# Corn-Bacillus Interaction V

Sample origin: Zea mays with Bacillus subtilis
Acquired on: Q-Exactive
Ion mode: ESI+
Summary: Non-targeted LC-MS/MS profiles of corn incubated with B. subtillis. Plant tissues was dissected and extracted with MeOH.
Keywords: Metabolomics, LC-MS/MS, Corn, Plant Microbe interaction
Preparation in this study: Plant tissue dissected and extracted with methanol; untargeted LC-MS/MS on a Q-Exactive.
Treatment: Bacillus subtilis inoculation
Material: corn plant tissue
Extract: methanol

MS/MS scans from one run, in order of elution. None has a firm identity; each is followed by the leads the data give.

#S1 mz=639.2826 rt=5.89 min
189.1276 7 C13H17O+
207.1378 9 C13H19O2+
216.1384 18 C14H18NO+
232.1332 7 C14H18NO2+
234.1489 30 C14H20NO2+
235.1326 14 C14H19O3+
244.1330 12 C15H18NO2+
253.1436 9
260.1276 10 C15H18NO3+
262.1435 18 C15H20NO3+
278.1381 30 C15H20NO4+
280.1539 100 C15H22NO4+
298.1643 58 C15H24NO5+
410.2904 10
Assignment: Tentative composition C36H39N4O7+. This scan alone may not settle the call. Estimated probability 0.75.

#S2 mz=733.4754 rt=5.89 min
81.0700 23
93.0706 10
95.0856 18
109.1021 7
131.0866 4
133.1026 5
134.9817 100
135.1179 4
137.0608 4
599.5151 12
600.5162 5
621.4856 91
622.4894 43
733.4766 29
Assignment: Tentative composition C40H71NaO8P+. This scan alone may not settle the call.

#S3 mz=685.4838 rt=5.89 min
81.0701 31 C6H9+
83.0856 15 C6H11+
93.0699 25 C7H9+
95.0855 38 C7H11+
107.0855 17 C8H11+
109.1012 22 C8H13+
121.1012 22 C9H13+
135.1171 15 C10H15+
169.0264 19 C4H10O5P+
261.2255 17
313.2725 13 C19H37O3+
317.2468 14 C21H33O2+
573.4878 100 C37H65O4+
574.4918 49
Assignment: [M+H]+ of C38H69O8P; a weak lead is CCC=CCC=CCC=CCCCCCCCC(=O)OC(COC(=O)CCCCCCCCCCCCCCC)COP(=O)(O)OC or something close to it. Estimated probability 0.53.
Structure candidates for C38H69O8P [M+H]+, most likely first: CCC=CCC=CCC=CCCCCCCCC(=O)OC(COC(=O)CCCCCCCCCCCCCCC)COP(=O)(O)OC: 53%; CCC=CCC=CCC=CCCCCCCCC(=O)OCC(COP(=O)(O)OC)OC(=O)CCCCCCCCCCCCCCC (in silico): 3%; not listed: 44%

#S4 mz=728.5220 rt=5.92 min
79.0544 8 C6H7+
81.0700 39 C6H9+
83.0856 8 C6H11+
93.0699 12 C7H9+
95.0855 33 C7H11+
107.0856 9 C8H11+
109.1012 16 C8H13+
121.1012 10 C9H13+
123.1167 11 C9H15+
169.0260 11 C4H10O5P+
263.2365 9 C18H31O+
599.5032 100 C39H67O4+
600.5066 51
601.5102 8
Assignment: Likely CCCCCC=CCC=CCCCCCCCC(=O)OCC(COP(=O)(O)OC)OC(=O)CCCCCCCC=CCC=CCCCCC or a close isomer (C40H71O8P, [M+NH4]+). Estimated probability 0.72.
Structure candidates for C40H71O8P [M+NH4]+, most likely first: CCCCCC=CCC=CCCCCCCCC(=O)OCC(COP(=O)(O)OC)OC(=O)CCCCCCCC=CCC=CCCCCC: 72%; CCC=CCC=CCC=CCCCCCCCCCC(=O)OC(COC(=O)CCCCCCCC=CCCCCCC)COP(=O)(O)OC: 3%; not listed: 25%

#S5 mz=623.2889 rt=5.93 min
335.1960 13 C18H27N2O4+
463.2125 13
477.2278 12
478.2327 7 C27H32N3O5+
545.2543 22 C34H33N4O3+ (loss of C2H6O3)
546.2585 13 C31H36N3O6+ (loss of C5H3N)
547.2692 6 C34H35N4O3+ (loss of C2H4O3)
550.2560 6 C33H34N4O4+•
563.2659 7 C34H35N4O4+ (loss of C2H4O2)
564.2725 35
565.2757 18
605.2753 14 C36H37N4O5+ (loss of H2O)
606.2807 8
623.2866 100 C36H39N4O6+ (precursor)
Assignment: Tentative composition C36H39N4O6+. This scan alone may not settle the call. Estimated probability 0.52.

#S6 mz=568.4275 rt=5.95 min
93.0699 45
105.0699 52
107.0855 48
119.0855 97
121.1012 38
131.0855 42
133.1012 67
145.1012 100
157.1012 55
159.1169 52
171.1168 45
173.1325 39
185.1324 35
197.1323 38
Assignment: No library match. Formula candidates: C36H59NO2P+ (100% of fragment height). Low-mass fragments fit 173.1325 C13H17+, 171.1168 C13H15+, 159.1169 C12H15+, 157.1012 C12H13+, 145.1012 C11H13+, 133.1012 C10H13+, 131.0855 C10H11+, 121.1012 C9H13+, 119.0855 C9H11+, 107.0855 C8H11+, 105.0699 C8H9+, 93.0699 C7H9+.

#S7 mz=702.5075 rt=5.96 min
79.0544 10 C6H7+
81.0701 24 C6H9+
83.0857 13 C6H11+
85.1013 10 C6H13+
93.0700 17 C7H9+
95.0856 29 C7H11+
107.0856 11 C8H11+
109.1013 15 C8H13+
121.1012 12 C9H13+
169.0261 11 C4H10O5P+
391.1141 11
573.4881 100 C37H65O4+
574.4917 53
575.4957 9
Assignment: Tentative composition C38H73NO8P+. Estimated probability 0.68.
Structure candidates for C38H69O8P [M+NH4]+, most likely first: CCC=CCC=CCC=CCCCCCCCC(=O)OC(COC(=O)CCCCCCCCCCCCCCC)COP(=O)(O)OC: 13%; not listed: 87%

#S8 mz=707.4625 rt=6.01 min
79.0551 10 C6H7+
81.0701 15 C6H9+
93.0709 11 C7H9+
95.0856 19 C7H11+
134.9818 100 CH5NaO4P+
439.2113 12
495.2663 21
551.3273 14
573.4884 17
595.4695 78
596.4736 35
597.4833 20 C37H66NaO4+
607.4074 13 C33H61NaO6P+
707.4626 28 C38H69NaO8P+ (precursor)
Assignment: Tentative composition C38H69NaO8P+. This scan alone may not settle the call. Estimated probability 0.79.
Structure candidates for C38H69O8P [M+Na]+, most likely first: CCC=CCC=CCC=CCCCCCCCC(=O)OC(COC(=O)CCCCCCCCCCCCCCC)COP(=O)(O)OC: 12%; CCCC=CCC=CCCCCCCCC(=O)OC(COC(=O)CCCCCCCC=CCCCCCCCC)COP(=O)(O)OC: 4%; CCC=CCC=CCC=CCCCCCCCCCC(=O)OC(COC(=O)CCCCCCCCCCCCC)COP(=O)(O)OC: 4%; not listed: 80%
